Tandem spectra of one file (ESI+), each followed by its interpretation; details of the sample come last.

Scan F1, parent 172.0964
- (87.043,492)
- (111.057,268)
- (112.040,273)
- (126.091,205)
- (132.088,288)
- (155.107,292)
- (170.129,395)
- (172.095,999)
Tentative composition C8H14NO3+. Retention 9.1 min.

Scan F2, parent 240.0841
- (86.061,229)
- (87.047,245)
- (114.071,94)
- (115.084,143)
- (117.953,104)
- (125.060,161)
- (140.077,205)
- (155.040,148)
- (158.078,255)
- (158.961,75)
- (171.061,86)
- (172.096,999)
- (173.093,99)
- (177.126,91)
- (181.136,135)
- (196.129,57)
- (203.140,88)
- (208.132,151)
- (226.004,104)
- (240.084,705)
Tentative composition C9H15NNaO5+. Another ion of the same compound would help confirm this. Retention 9.1 min.

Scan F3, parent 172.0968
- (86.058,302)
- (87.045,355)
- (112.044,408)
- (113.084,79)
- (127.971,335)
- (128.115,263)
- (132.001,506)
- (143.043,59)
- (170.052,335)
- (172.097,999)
Tentative composition C8H14NO3+. Some main peaks are unassigned, so the spectrum may be mixed. Retention 9.2 min.

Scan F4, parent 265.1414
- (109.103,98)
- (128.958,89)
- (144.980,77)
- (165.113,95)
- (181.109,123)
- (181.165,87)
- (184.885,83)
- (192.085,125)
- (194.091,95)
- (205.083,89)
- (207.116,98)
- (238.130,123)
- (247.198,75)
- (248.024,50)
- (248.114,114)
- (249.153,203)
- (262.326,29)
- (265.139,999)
Neutral losses: NH3 to 248.114, HCN to 238.130. No confident formula. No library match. Retention 9.2 min.

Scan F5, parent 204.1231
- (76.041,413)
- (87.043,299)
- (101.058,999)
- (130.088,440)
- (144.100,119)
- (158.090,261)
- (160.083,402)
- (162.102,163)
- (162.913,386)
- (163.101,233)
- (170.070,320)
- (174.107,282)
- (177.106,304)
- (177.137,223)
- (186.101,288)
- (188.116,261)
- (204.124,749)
Tentative composition C9H18NO4+. Some main peaks are unassigned, so the spectrum may be mixed. Retention 9.2 min.

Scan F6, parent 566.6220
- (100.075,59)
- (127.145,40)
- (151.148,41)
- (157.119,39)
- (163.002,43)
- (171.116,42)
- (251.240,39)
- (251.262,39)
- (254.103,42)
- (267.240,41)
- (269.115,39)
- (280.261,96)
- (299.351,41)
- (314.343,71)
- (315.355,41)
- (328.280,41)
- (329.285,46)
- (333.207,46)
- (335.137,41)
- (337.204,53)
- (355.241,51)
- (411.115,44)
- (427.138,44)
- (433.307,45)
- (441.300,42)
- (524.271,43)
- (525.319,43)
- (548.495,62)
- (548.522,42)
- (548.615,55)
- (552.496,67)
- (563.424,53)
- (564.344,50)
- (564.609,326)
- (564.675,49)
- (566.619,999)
Low-mass fragments fit 151.148 C11H19+. Candidate ion formulas, none certain: C38H80NO+, score 0.26. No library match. Retention 9.2 min.

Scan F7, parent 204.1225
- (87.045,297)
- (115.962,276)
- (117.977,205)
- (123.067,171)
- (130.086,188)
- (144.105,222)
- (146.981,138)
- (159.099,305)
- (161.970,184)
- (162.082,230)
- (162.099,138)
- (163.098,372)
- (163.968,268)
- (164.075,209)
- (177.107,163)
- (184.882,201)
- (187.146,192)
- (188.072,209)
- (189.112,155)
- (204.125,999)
Tentative composition C9H18NO4+. A better scan would help confirm this. Some main peaks are unassigned, so the spectrum may be mixed. Retention 9.2 min.

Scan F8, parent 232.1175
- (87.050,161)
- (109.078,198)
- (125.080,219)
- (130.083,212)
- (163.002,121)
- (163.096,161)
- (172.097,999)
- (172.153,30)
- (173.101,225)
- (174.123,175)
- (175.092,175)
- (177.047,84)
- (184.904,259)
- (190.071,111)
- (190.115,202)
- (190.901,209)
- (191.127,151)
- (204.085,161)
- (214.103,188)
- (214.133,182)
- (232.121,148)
Tentative composition C10H18NO5+. Retention 9.2 min.

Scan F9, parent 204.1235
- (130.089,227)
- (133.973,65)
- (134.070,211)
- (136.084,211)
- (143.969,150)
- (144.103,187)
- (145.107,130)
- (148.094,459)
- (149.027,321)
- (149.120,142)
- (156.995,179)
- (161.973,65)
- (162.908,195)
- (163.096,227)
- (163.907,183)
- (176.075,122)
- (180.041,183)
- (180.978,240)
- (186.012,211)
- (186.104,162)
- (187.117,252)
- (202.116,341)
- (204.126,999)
Neutral losses: C2H4O2 to 144.103. Low-mass fragments fit 144.103 C7H14NO2+. No confident formula. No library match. Retention 9.2 min.

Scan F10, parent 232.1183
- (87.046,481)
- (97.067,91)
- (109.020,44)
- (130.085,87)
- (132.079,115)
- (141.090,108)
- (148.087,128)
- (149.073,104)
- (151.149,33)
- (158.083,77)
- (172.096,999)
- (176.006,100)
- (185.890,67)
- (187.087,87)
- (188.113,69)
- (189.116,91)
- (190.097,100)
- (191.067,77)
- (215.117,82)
Tentative composition C10H18NO5+. (p = 0.79). Retention 9.2 min.
Peak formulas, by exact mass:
130.085: C6H12NO2+
141.090: C8H13O2+ (loss of C2H5NO3)
172.096: C8H14NO3+ (loss of C2H4O2)
Ranked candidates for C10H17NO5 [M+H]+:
2-[acetyl(2-acetyloxyethyl)amino]ethyl acetate, CC(=O)OCCN(CCOC(C)=O)C(C)=O 38%
other 62%

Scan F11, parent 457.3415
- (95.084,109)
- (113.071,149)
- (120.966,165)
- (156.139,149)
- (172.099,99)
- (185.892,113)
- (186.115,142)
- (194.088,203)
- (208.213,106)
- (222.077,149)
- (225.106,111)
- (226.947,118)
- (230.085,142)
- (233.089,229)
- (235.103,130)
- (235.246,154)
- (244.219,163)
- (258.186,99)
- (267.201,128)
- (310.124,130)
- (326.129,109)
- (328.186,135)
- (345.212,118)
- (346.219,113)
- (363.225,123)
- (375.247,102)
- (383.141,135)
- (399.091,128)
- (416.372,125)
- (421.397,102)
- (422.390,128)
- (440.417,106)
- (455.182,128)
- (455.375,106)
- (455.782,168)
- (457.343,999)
Tentative composition C24H51NaO4P+. A better scan would help confirm this. Some main peaks are unassigned, so the spectrum may be mixed. Retention 9.3 min.

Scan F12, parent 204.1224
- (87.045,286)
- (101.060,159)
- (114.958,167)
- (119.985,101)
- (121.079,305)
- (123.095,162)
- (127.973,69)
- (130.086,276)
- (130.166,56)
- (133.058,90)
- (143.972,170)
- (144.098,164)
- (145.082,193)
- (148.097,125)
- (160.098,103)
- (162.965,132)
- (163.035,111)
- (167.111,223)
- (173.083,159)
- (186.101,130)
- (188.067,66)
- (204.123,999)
Tentative composition C9H18NO4+. A better scan would help confirm this. Retention 9.3 min.

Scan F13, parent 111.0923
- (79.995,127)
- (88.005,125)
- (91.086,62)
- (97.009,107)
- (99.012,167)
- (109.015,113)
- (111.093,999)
Tentative composition C6H11N2+. A better scan would help confirm this. Retention 9.3 min.

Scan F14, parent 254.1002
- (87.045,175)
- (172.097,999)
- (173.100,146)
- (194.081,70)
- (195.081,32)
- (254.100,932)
Likely formula C10H17NO5 ([M+Na]+, ion C10H17NNaO5+). Class: Carboxylic acids and derivatives. A better scan would help confirm this. (p = 0.85). Retention 9.4 min.
Peak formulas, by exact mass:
172.097: C8H14NO3+ (loss of C2H3NaO2)
194.081: C10H12NO3+ (loss of H5NaO2)
254.100: C10H17NNaO5+ (precursor)
Ranked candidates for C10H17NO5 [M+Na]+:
2-[acetyl(2-acetyloxyethyl)amino]ethyl acetate, CC(=O)OCCN(CCOC(C)=O)C(C)=O 34%
(2-acetamido-3-acetyloxybutyl) acetate, CC(=O)NC(COC(C)=O)C(C)OC(C)=O 3%
other 63%

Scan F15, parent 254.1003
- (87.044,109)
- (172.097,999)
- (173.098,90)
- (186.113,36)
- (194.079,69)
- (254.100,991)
[M+Na]+ of C10H17NO5; best candidate, uncertain: 2-[acetyl(2-acetyloxyethyl)amino]ethyl acetate, CC(=O)OCCN(CCOC(C)=O)C(C)=O. Class: Carboxylic acids and derivatives. (p = 0.55). Retention 9.4 min.
Peak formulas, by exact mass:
87.044: C4H7O2+
172.097: C8H14NO3+ (loss of C2H3NaO2)
194.079: C8H13NNaO3+ (loss of C2H4O2)
254.100: C10H17NNaO5+ (precursor)
Ranked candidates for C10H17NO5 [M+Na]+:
2-[acetyl(2-acetyloxyethyl)amino]ethyl acetate, CC(=O)OCCN(CCOC(C)=O)C(C)=O 55%
other 45%

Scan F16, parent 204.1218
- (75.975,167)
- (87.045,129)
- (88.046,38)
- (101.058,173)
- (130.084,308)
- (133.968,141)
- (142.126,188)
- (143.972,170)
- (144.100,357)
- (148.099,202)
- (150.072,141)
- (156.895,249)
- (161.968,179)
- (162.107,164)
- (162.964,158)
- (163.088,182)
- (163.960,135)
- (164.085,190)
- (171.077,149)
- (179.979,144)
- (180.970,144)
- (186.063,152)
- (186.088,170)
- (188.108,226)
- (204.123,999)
Tentative composition C9H18NO4+. The call may need more than this one scan. Some main peaks are unassigned, so the spectrum may be mixed. Retention 9.4 min.

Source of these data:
Organism: Homo sapiens
Mass spectrometer: maXis
Study design: MS/MS data were collected from the skin of people living in towns and from surfaces in their homes (walls and floors of living room, bedroom, kitchen and bathroom). The study looks at how urbanization and house features shape the chemistry of skin and the built environment.
Material: skin of right hand
Title: Amazon urbanization skin and environmental samples
